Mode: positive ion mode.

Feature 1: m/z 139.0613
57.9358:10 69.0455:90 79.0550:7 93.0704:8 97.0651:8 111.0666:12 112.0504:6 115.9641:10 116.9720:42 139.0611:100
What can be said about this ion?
Mass differences fit CO to 111.0666. Fragments with one fitting formula: 112.0504 C4H6N3O+, 111.0666 C4H7N4+, 97.0651 C6H9O+. Elutes at 1490 s.

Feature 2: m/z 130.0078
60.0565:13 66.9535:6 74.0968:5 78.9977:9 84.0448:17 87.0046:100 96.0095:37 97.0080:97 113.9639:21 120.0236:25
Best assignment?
No annotation. Elutes at 1491 s.

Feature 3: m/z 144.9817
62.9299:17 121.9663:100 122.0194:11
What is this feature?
Likely inorganic or metal-containing ion. Elutes at 1564 s.

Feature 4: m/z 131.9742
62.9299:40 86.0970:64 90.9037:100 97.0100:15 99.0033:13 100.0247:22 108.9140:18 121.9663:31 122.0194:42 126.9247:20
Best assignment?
No confident match or formula. Elutes at 1609 s.

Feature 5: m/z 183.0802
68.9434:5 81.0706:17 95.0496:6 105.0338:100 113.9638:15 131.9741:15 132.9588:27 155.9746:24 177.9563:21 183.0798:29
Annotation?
Mass differences fit C6H6 to 105.0338. Assigned ions: 105.0338 C7H5O+, 95.0496 C6H7O+. [M+H]+ of C13H10O: Benzophenone, O=C(c1ccccc1)c1ccccc1. Elutes at 1620 s.

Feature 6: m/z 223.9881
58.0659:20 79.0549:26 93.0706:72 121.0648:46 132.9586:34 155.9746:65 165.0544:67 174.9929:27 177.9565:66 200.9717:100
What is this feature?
Likely inorganic or metal-containing ion. A better scan would help confirm this. Elutes at 1626 s.

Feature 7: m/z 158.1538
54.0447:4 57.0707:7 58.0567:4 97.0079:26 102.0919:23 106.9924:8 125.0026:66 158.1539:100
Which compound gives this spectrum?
Mass differences fit C4H8 to 102.0919. Main product ions: 102.0919 C5H12NO+, 57.0707 C4H9+. Likely formula C9H19NO ([M+H]+, ion C9H20NO+). Elutes at 1632 s.

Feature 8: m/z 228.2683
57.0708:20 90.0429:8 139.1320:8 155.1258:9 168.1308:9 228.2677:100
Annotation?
Ion formula C15H34N+; adduct and structure open. A better scan would help confirm this. Elutes at 1650 s.

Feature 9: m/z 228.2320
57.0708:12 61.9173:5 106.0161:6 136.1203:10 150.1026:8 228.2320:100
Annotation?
Ion formula C14H30NO+; adduct and structure open. Elutes at 1667 s.

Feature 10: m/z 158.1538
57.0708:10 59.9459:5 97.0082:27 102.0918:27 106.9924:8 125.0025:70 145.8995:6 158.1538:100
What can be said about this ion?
Mass differences fit C4H8 to 102.0918. Fragment formulas: 102.0918 C5H12NO+, 57.0708 C4H9+. Likely formula C9H19NO ([M+H]+, ion C9H20NO+). Elutes at 1678 s.

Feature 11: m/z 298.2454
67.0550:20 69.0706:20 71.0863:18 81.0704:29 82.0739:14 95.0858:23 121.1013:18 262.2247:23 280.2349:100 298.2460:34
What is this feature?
Mass differences fit 2 H2O to 262.2247. Ion formula C18H33O3+; adduct and structure open. The selected precursor is its M+1 isotope peak. Elutes at 1685 s.

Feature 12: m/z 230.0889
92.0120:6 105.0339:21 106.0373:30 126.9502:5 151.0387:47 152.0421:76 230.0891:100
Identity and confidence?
Mass differences fit C6H6 to 152.0421. Ion formula C14H13O3+; adduct and structure open. The selected precursor is its M+1 isotope peak. Elutes at 1761 s.

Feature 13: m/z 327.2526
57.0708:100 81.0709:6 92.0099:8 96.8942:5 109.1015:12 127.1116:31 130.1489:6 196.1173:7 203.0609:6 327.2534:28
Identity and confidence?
Fragments: 127.1116 C8H15O+, 109.1015 C8H13+, 81.0709 C6H9+, 57.0708 C4H9+. Best ion formula, uncertain: C19H35O4+. Elutes at 1773 s.

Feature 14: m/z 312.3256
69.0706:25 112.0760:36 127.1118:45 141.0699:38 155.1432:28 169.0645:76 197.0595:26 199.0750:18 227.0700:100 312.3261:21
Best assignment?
Fragments with one fitting formula: 155.1432 C10H19O+, 127.1118 C8H15O+, 112.0760 C6H10NO+. Elutes at 1778 s.

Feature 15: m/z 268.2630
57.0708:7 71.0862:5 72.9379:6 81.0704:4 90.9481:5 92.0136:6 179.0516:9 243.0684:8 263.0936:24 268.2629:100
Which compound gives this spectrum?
Fragments with one fitting formula: 81.0704 C6H9+, 71.0862 C5H11+. Elutes at 1787 s.

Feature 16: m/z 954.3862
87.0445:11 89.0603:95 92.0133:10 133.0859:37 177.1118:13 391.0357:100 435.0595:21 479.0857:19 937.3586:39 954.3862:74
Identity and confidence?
Fragments with one fitting formula: 133.0859 C6H13O3+, 89.0603 C4H9O2+, 87.0445 C4H7O2+. Often a marker: 133.0859 (polyethylene glycol unit), 89.0603 (polyethylene glycol unit); isomers are possible. Elutes at 1795 s.

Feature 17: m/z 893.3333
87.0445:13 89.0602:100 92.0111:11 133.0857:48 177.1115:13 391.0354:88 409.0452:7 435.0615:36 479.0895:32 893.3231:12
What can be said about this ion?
Fragments with one fitting formula: 89.0602 C4H9O2+, 87.0445 C4H7O2+. Often a marker: 89.0602 (polyethylene glycol unit); isomers are possible. Elutes at 1797 s.

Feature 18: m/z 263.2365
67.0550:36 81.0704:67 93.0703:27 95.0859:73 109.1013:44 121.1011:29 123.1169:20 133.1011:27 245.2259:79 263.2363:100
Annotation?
Peaks explained: 109.1013 C8H13+, 95.0859 C7H11+, 81.0704 C6H9+. Ion formula C18H31O+; adduct and structure open. Likely class: Fatty Acyls. Elutes at 1798 s.

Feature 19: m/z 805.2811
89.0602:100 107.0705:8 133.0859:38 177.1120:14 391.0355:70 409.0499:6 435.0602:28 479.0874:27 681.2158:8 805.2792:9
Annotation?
Fragments with one fitting formula: 133.0859 C6H13O3+, 107.0705 C4H11O3+, 89.0602 C4H9O2+. Often a marker: 133.0859 (polyethylene glycol unit), 89.0602 (polyethylene glycol unit); isomers are possible. Elutes at 1800 s.

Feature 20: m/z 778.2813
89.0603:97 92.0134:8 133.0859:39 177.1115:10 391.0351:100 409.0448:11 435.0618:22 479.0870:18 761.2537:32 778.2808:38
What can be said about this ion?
Fragments with one fitting formula: 133.0859 C6H13O3+, 89.0603 C4H9O2+. Often a marker: 133.0859 (polyethylene glycol unit), 89.0603 (polyethylene glycol unit); isomers are possible. Elutes at 1801 s.

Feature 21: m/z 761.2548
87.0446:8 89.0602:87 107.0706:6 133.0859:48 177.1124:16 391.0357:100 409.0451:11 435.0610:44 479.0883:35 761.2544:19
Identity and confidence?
Fragments with one fitting formula: 133.0859 C6H13O3+, 107.0706 C4H11O3+, 89.0602 C4H9O2+, 87.0446 C4H7O2+. Often a marker: 133.0859 (polyethylene glycol unit), 89.0602 (polyethylene glycol unit); isomers are possible. Elutes at 1802 s.

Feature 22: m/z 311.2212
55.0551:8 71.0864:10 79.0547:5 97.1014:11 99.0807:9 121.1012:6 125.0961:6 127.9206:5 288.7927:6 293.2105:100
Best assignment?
Fragments: 97.1014 C7H13+, 71.0864 C5H11+. A weak lead: FA 18:3;O2, C18H30O4, [M+H]+. Elutes at 1848 s.

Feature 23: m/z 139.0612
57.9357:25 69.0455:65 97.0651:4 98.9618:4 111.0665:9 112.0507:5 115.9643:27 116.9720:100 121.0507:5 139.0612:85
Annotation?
Fragments with one fitting formula: 121.0507 C5H5N4+, 111.0665 C4H7N4+. Elutes at 1861 s.

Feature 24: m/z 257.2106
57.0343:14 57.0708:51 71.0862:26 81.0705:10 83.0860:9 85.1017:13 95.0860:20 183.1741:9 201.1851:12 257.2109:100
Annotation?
Fragments: 71.0862 C5H11+, 57.0708 C4H9+. A weak lead: MG 12:0, C15H30O4, [M+H-H2O]+. Elutes at 1867 s.

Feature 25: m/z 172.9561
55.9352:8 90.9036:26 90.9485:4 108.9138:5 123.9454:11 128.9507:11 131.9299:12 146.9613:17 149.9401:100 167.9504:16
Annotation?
Likely inorganic or metal-containing ion. Elutes at 1896 s.

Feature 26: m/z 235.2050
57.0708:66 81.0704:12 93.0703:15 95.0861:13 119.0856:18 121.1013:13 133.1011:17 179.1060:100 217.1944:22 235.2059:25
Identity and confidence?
Mass differences fit H2O to 217.1944. Fragment formulas: 133.1011 C10H13+, 121.1013 C9H13+, 119.0856 C9H11+, 95.0861 C7H11+, 93.0703 C7H9+, 57.0708 C4H9+. Ion formula C16H27O+; adduct and structure open. Elutes at 1958 s.

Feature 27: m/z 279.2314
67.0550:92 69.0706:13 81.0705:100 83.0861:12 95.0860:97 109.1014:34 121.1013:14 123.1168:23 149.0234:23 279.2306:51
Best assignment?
Fragments with one fitting formula: 123.1168 C9H15+, 121.1013 C9H13+, 109.1014 C8H13+, 95.0860 C7H11+, 83.0861 C6H11+, 81.0705 C6H9+. Elutes at 1970 s.

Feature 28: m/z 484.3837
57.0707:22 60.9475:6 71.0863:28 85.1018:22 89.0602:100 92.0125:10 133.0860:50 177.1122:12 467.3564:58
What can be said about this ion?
Peaks explained: 133.0860 C6H13O3+, 89.0602 C4H9O2+, 71.0863 C5H11+. [M+NH4]+ of C24H50O8; a weak lead is CCCCCCCCCCOCCOCCOCCOCCOCCOCCOCCO or something close to it. Elutes at 1974 s.
Chance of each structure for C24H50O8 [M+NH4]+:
- 0.65 CCCCCCCCCCOCCOCCOCCOCCOCCOCCOCCO
- 0.35 something else

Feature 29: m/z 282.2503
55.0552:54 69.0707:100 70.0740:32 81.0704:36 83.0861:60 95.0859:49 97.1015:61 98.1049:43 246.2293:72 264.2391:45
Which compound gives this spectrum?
Mass differences fit 2 H2O to 246.2293. Fragments with one fitting formula: 81.0704 C6H9+. Elutes at 2020 s.

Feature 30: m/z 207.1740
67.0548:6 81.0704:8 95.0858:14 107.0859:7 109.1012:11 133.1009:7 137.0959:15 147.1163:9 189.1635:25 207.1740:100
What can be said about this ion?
Mass differences fit H2O to 189.1635. Assigned ions: 189.1635 C14H21+, 137.0959 C9H13O+, 109.1012 C8H13+, 95.0858 C7H11+. Likely formula C14H22O ([M+H]+, ion C14H23O+). Elutes at 2027 s.

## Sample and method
Mass spectrometer: Q Exactive
This injection: material: sewage sludge; method: iterative inclusion list acquisition
Project: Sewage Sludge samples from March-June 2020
